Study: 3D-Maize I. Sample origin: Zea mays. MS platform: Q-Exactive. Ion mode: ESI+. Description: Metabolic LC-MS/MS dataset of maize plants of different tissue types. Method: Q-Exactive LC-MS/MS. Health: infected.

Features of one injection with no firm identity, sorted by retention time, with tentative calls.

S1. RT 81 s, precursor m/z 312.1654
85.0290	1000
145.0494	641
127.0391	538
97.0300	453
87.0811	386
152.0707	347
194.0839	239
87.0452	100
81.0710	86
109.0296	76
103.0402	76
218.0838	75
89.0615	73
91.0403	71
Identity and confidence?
Tentative composition C12H26NO8+. Another ion of the same compound would help confirm this. (p = 0.76).
Fragment ions: 85.0290: C4H5O2+; 87.0811: C5H11O+; 109.0296: C6H5O2+; 127.0391: C6H7O3+; 145.0494: C6H9O4+; 152.0707: C8H10NO2+

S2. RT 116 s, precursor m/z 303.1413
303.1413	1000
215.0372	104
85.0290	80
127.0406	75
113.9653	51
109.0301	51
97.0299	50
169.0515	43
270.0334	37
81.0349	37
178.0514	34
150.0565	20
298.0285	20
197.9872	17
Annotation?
By mass alone: 85.0290 C4H5O2+.

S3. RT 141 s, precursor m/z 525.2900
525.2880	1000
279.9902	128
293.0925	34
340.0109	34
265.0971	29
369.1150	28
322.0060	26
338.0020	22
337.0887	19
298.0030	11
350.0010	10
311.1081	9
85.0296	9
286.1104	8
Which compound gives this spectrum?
Composition C22H46NaO12+; not identified further. Another ion of the same compound would help confirm this.

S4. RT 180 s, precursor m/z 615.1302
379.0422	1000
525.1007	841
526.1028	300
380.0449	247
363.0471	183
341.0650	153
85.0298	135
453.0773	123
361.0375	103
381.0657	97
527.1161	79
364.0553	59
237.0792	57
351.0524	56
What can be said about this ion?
Likely formula C27H28O15 ([M+Na]+, ion C27H28NaO15+). Another ion of the same compound would help confirm this. (p = 0.89).
Fragment ions: 351.0524: C10H16NaO12+; 361.0375: C11H14NaO12+; 363.0471: C18H12NaO7+; 379.0422: C18H12NaO8+; 525.1007: C24H22NaO12+; 527.1161: C24H24NaO12+

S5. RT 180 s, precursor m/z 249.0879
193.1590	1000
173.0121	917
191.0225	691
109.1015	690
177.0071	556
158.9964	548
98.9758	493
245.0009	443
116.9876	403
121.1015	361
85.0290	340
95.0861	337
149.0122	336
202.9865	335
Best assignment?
By mass alone: 121.1015 C9H13+, 109.1015 C8H13+, 95.0861 C7H11+, 85.0290 C4H5O2+.

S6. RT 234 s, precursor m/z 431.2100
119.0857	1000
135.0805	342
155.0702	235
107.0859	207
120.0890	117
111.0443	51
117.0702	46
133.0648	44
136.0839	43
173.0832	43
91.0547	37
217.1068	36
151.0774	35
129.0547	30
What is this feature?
By mass alone: 119.0857 C9H11+, 111.0443 C6H7O2+, 107.0859 C8H11+.

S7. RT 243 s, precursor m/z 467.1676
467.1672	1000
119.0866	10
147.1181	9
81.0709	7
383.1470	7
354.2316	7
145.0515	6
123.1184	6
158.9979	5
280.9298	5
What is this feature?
Composition C24H28NaO8+; not identified further. Another ion of the same compound would help confirm this.

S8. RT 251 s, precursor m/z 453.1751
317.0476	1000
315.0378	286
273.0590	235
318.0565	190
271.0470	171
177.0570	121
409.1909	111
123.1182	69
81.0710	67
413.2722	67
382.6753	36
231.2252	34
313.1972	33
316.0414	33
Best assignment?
Tentative composition C20H30NaO10+. Another ion of the same compound would help confirm this. (p = 0.69).
Fragment ions: 273.0590: C9H14NaO8+; 317.0476: C10H14NaO10+

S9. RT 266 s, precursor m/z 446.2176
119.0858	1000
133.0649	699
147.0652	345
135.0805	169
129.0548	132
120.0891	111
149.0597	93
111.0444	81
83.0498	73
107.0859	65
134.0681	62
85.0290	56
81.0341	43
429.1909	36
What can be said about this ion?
Tentative composition C24H32NO7+. Another ion of the same compound would help confirm this. (p = 0.72).
Fragment ions: 81.0341: C5H5O+; 83.0498: C5H7O+; 85.0290: C4H5O2+; 107.0859: C8H11+; 111.0444: C6H7O2+; 119.0858: C9H11+; 129.0548: C6H9O3+; 133.0649: C9H9O+; 135.0805: C9H11O+; 147.0652: C6H11O4+; 149.0597: C9H9O2+

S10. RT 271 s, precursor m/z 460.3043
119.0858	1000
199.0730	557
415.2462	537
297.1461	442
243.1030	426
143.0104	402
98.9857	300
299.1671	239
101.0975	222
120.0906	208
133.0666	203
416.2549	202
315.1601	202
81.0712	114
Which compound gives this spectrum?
Neutral losses: C2H7N to 415.2462. By mass alone: 119.0858 C9H11+.

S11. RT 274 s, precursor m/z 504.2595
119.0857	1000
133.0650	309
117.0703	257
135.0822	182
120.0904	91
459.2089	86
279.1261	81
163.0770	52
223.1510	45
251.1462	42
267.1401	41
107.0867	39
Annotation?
By mass alone: 119.0857 C9H11+, 117.0703 C9H9+.

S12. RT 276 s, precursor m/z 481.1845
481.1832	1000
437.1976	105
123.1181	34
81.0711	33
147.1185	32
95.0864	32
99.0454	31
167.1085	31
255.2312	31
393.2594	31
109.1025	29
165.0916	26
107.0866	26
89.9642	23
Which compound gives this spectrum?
Tentative composition C25H30NaO8+. Another ion of the same compound would help confirm this.

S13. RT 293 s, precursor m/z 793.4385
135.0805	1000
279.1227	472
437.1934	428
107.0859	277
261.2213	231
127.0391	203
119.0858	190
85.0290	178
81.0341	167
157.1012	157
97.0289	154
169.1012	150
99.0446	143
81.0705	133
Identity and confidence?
By mass alone: 169.1012 C13H13+, 157.1012 C12H13+, 135.0805 C9H11O+, 127.0391 C6H7O3+, 119.0858 C9H11+, 107.0859 C8H11+, 99.0446 C5H7O2+, 97.0289 C5H5O2+, 85.0290 C4H5O2+, 81.0705 C6H9+, 81.0341 C5H5O+.

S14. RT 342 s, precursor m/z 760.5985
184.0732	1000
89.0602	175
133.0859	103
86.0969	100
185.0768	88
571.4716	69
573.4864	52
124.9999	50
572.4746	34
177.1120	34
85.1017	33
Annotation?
By mass alone: 89.0602 C4H9O2+, 86.0969 C5H12N+.

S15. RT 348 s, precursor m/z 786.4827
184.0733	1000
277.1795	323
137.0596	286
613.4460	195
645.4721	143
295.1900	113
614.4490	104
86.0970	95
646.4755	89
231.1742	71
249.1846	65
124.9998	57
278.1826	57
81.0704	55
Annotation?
By mass alone: 86.0970 C5H12N+, 81.0704 C6H9+.

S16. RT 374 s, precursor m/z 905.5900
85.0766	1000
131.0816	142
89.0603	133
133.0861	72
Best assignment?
By mass alone: 133.0861 C6H13O3+, 131.0816 C5H11N2O2+, 89.0603 C4H9O2+, 85.0766 C4H9N2+.

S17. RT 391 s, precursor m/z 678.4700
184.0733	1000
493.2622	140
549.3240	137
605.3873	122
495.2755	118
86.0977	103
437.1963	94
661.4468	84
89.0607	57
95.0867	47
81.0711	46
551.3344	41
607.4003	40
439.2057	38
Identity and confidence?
Likely the lipid PC 27:1;O (C35H68NO9P, [M+H]+). (p = 0.75).
Fragment ions: 184.0733: C5H15NO4P+; 437.1963: C19H34O9P+; 551.3344: C27H52O9P+; 661.4468: C35H66O9P+

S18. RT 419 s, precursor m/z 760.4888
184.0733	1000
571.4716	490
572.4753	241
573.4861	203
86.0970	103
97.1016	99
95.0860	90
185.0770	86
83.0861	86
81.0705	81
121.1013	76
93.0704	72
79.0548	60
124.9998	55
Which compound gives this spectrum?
Tentative composition C41H72NNaO8P+. Another ion of the same compound would help confirm this. (p = 0.76).
Fragment ions: 79.0548: C6H7+; 81.0705: C6H9+; 83.0861: C6H11+; 86.0970: C5H12N+; 93.0704: C7H9+; 95.0860: C7H11+; 97.1016: C7H13+; 121.1013: C9H13+

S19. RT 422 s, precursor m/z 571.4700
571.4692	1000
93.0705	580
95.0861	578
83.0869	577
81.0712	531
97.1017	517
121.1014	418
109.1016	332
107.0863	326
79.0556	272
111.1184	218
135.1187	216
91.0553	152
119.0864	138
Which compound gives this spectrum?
By mass alone: 121.1014 C9H13+, 119.0864 C9H11+, 109.1016 C8H13+, 107.0863 C8H11+, 97.1017 C7H13+, 95.0861 C7H11+, 93.0705 C7H9+.

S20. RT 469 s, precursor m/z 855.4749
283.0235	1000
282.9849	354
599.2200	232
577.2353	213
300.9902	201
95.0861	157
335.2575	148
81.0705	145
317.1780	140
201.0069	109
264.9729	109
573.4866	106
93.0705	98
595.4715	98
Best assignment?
By mass alone: 95.0861 C7H11+, 93.0705 C7H9+, 81.0705 C6H9+.
